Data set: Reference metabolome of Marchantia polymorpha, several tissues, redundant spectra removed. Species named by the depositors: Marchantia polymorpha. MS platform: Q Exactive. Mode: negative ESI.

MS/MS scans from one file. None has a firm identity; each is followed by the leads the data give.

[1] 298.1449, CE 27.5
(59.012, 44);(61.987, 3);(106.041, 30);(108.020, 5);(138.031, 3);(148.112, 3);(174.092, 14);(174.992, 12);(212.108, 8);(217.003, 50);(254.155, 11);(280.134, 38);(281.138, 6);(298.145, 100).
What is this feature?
Ion formula probably C18H20NO3-.

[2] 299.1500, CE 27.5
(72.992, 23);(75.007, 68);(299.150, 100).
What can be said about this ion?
Likely formula C15H24O6 ([M-H]-, ion C15H23O6-).

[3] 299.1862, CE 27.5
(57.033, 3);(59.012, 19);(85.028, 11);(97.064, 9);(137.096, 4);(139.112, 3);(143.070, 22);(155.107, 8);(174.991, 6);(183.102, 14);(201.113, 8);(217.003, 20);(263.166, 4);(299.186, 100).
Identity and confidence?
Likely formula C16H28O5 ([M-H]-, ion C16H27O5-).

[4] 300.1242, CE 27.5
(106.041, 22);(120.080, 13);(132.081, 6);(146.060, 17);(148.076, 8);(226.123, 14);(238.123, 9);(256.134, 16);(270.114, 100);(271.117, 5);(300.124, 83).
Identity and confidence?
Likely formula C17H19NO4 ([M-H]-, ion C17H18NO4-). Confidence 0.79.
Peak assignments: 226.123: C15H16NO- loss of C2H2O3; 238.123: C16H16NO- loss of CH2O3; 256.134: C16H18NO2- loss of CO2; 270.114: C16H16NO3- loss of CH2O; 300.124: C17H18NO4- precursor

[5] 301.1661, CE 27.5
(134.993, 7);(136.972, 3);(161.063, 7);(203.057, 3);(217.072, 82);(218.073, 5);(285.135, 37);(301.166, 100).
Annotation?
Formula candidates: C15H25O6- 0.63. Top candidate: [M-H]- of C15H26O6. Under C15H25O6-: peaks explained: 285.135 C14H21O6-, 217.072 C9H13O6-. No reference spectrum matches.

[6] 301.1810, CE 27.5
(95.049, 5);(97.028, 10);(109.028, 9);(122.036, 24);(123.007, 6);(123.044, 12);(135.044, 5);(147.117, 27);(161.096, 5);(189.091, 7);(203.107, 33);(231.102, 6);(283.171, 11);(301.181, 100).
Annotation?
Likely formula C19H26O3 ([M-H]-, ion C19H25O3-).

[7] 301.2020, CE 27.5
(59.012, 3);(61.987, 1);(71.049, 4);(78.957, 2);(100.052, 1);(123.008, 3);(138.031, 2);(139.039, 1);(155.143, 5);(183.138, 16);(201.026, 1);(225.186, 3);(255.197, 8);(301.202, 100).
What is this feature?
The ion is C16H29O5-.

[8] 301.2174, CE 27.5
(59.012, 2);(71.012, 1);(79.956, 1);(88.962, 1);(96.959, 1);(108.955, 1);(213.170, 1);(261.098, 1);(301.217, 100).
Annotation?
Ion formula probably C20H29O2-.

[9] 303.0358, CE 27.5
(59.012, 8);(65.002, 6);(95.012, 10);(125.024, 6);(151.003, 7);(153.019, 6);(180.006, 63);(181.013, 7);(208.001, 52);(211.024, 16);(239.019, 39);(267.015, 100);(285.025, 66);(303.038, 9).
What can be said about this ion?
Losses from the precursor: H2O to 285.025, 2 H2O to 267.015, CH2O2 + H2O to 239.019. No formula scored well. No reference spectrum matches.

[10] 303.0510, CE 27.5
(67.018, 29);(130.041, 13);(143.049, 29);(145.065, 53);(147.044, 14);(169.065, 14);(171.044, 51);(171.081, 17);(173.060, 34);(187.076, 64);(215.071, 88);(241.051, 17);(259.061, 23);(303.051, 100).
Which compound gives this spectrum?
Likely formula C15H12O7 ([M-H]-, ion C15H11O7-).

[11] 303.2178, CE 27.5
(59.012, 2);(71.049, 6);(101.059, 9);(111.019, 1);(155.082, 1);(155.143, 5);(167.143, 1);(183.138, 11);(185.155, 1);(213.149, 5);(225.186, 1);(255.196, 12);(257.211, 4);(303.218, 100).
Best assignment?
The ion is C16H31O5-.

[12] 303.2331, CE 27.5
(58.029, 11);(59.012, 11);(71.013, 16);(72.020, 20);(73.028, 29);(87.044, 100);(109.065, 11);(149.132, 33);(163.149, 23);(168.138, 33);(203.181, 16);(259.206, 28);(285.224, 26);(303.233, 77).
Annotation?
The ion is C20H31O2-.

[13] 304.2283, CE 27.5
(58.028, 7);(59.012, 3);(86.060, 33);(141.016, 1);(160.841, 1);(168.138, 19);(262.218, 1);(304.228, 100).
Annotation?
Likely formula C19H31NO2 ([M-H]-, ion C19H30NO2-).

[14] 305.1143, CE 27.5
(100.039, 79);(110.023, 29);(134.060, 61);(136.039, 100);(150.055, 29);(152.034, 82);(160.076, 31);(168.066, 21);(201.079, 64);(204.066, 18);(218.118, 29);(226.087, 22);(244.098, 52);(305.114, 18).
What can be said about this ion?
Likely formula C15H18N2O5 ([M-H]-, ion C15H17N2O5-).

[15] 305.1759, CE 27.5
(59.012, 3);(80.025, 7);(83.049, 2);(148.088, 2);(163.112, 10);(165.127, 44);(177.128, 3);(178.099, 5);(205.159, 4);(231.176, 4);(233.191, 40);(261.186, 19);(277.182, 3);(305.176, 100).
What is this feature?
Likely formula C18H26O4 ([M-H]-, ion C18H25O4-).

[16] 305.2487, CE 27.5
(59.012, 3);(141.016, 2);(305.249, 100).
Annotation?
Ion formula probably C20H33O2-.

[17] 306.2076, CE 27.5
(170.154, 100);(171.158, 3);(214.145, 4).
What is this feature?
The ion is C18H28NO3-.

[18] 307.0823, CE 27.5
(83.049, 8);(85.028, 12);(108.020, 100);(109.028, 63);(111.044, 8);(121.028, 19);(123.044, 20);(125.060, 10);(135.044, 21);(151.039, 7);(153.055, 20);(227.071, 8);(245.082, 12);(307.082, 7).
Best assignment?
Likely formula C15H16O7 ([M-H]-, ion C15H15O7-).

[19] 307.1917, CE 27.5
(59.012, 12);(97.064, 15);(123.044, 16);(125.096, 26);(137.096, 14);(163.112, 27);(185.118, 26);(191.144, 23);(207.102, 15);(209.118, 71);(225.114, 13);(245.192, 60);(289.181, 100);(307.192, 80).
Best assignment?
Ion formula probably C18H27O4-. The call may need more than this one scan.

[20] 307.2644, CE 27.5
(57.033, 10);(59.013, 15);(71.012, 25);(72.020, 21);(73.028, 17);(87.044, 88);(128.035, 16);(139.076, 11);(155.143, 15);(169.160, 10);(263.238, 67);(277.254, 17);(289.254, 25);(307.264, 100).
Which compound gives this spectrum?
Losses from the precursor: H2O to 289.254, CH2O to 277.254. No formula scored well. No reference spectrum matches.

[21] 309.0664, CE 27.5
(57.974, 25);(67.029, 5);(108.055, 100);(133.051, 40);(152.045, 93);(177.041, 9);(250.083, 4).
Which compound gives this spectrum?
The ion is C12H13N4O4S-.

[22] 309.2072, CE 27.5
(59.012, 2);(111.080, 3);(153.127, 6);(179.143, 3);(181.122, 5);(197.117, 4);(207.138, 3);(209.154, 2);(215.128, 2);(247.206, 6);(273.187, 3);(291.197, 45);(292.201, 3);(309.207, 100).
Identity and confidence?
Losses from the precursor: H2O to 291.197. Formula candidates: C18H29O4- 0.95. Under C18H29O4-: assigned ions: 291.197 C18H27O3-, 273.187 C18H25O2-. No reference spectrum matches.

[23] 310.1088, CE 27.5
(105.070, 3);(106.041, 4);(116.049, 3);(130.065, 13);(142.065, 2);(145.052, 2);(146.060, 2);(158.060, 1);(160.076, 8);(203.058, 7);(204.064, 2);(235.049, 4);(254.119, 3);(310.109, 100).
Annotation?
By mass alone: 145.052 C7H5N4-, 106.041 C5H4N3-. No formula scored well. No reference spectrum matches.

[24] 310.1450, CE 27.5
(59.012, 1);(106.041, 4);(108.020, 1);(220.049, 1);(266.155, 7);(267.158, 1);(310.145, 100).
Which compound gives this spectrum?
Likely formula C19H21NO3 ([M-H]-, ion C19H20NO3-).

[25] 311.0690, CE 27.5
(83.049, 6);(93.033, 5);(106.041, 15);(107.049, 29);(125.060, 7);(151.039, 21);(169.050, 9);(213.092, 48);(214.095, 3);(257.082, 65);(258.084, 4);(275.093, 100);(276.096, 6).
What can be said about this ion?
Likely formula C15H17ClO5 ([M-H]-, ion C15H16ClO5-). Confidence 0.82.
Peak assignments: 257.082: C15H13O4- loss of H3ClO; 275.093: C15H15O5- loss of HCl

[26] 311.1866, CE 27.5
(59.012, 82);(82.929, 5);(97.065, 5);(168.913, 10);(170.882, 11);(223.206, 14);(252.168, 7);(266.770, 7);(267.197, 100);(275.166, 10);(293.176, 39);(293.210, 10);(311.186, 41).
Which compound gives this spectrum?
Losses from the precursor: H2O to 293.176, CO2 to 267.197. No formula scored well. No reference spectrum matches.

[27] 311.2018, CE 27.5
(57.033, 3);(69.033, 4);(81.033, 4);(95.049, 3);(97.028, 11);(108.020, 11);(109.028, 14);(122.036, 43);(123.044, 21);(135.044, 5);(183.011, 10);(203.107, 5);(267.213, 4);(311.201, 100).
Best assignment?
Ion formula probably C21H27O2-.

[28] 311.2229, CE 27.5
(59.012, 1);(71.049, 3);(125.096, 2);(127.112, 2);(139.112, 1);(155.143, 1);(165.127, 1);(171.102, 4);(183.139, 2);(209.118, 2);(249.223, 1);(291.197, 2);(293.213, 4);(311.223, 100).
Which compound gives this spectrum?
Ion formula probably C18H31O4-. The call may need more than this one scan.

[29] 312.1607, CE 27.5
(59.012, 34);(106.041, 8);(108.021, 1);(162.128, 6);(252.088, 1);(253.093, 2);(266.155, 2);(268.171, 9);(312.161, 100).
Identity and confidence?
The ion is C19H22NO3-.
